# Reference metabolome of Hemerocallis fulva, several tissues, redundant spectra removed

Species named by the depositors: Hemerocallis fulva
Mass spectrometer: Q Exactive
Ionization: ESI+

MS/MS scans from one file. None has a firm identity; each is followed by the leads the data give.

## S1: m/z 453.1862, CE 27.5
m/z 61.0293 (0.02)  m/z 69.0342 (0.08)[C4H5O+]  m/z 70.0660 (0.03)
m/z 81.0341 (0.03)  m/z 84.0813 (0.03)  m/z 85.0290 (0.09)[C4H5O2+]
m/z 86.0969 (0.03)  m/z 97.0290 (0.03)  m/z 110.0715 (0.05)
m/z 124.0758 (0.03)  m/z 138.0913 (0.05)[C8H12NO+]  m/z 140.0704 (0.04)
m/z 154.0499 (0.05)[C7H8NO3+]  m/z 154.0863 (0.03)  m/z 200.1077 (0.03)
m/z 227.0819 (0.02)  m/z 227.1180 (0.03)  m/z 228.1022 (0.12)[C14H14NO2+]
m/z 242.1054 (0.03)  m/z 243.1128 (0.06)[C14H15N2O2+]  m/z 244.1205 (0.03)
m/z 245.1284 (0.09)[C14H17N2O2+]  m/z 246.1124 (0.06)[C14H16NO3+]  m/z 255.1134 (0.04)
m/z 273.1233 (0.13)[C15H17N2O3+ (C6H12O6 lost)]  m/z 274.1069 (0.05)[C15H16NO4+ (C6H13NO5 lost)]  m/z 291.1337 (1.00)[C15H19N2O4+ (C6H10O5 lost)]
m/z 355.1853 (0.03)
-> Tentative composition C21H29N2O9+.

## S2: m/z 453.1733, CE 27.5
m/z 55.0551 (0.01)[C4H7+]  m/z 70.0658 (0.01)  m/z 81.0705 (0.01)[C6H9+]
m/z 83.0609 (0.01)  m/z 85.0289 (0.01)[C4H5O2+]  m/z 86.0968 (0.01)
m/z 91.0547 (0.01)[C7H7+]  m/z 93.0701 (0.01)[C7H9+]  m/z 95.0195 (0.01)
m/z 100.1124 (0.02)  m/z 105.0701 (0.02)[C8H9+]  m/z 119.0190 (0.01)
m/z 131.0862 (0.01)[C10H11+]  m/z 137.0293 (0.01)  m/z 161.0295 (0.01)
m/z 185.0428 (0.01)[C6H10NaO5+]  m/z 203.0527 (0.07)[C6H12NaO6+]  m/z 210.1498 (0.01)
m/z 223.1179 (0.01)[C9H19O6+]  m/z 229.1197 (0.01)[C13H18NaO2+]  m/z 265.1273 (0.01)
m/z 267.1079 (0.02)[C10H19O8+ (C10H11NaO2 lost)]  m/z 291.1205 (0.12)[C14H20NaO5+ (C6H10O5 lost)]  m/z 309.1193 (0.02)
m/z 333.1188 (0.03)[C14H21O9+ (C6H9NaO lost)]  m/z 409.1829 (0.04)[C19H30NaO8+ (CO2 lost)]  m/z 435.3318 (0.01)
m/z 453.1726 (1.00)[C20H30NaO10+ precursor]
-> Likely formula C20H30O10 ([M+Na]+, ion C20H30NaO10+).

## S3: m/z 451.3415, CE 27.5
m/z 55.0187 (0.07)[C3H3O+]  m/z 55.0549 (0.05)[C4H7+]  m/z 57.0707 (0.16)[C4H9+]
m/z 69.0707 (0.08)[C5H9+]  m/z 71.0862 (0.12)[C5H11+]  m/z 83.0860 (0.04)[C6H11+]
m/z 85.1016 (0.07)[C6H13+]  m/z 125.0234 (1.00)[C6H5O3+]  m/z 139.0389 (0.10)[C7H7O3+]
m/z 149.0233 (0.07)[C8H5O3+]  m/z 153.0545 (0.04)[C8H9O3+]  m/z 167.0339 (0.19)[C8H7O4+]
m/z 167.0704 (0.06)[C9H11O3+]  m/z 173.0443 (0.05)[C7H9O5+]  m/z 181.0860 (0.06)[C10H13O3+]
m/z 185.0444 (0.74)[C8H9O5+]  m/z 195.1017 (0.04)[C11H15O3+]  m/z 199.0604 (0.06)[C9H11O5+]
m/z 227.0910 (0.07)[C11H15O5+]  m/z 241.1080 (0.06)[C12H17O5+]  m/z 255.1223 (0.06)[C13H19O5+ (C14H28 lost)]
m/z 269.1376 (0.04)[C14H21O5+ (C13H26 lost)]  m/z 283.1541 (0.05)[C15H23O5+ (C12H24 lost)]  m/z 297.1693 (0.05)[C16H25O5+ (C11H22 lost)]
m/z 311.1840 (0.05)  m/z 325.2002 (0.08)  m/z 339.2167 (0.04)[C19H31O5+ (C8H16 lost)]
m/z 451.3415 (0.27)[C27H47O5+ precursor]
-> Tentative composition C27H47O5+.
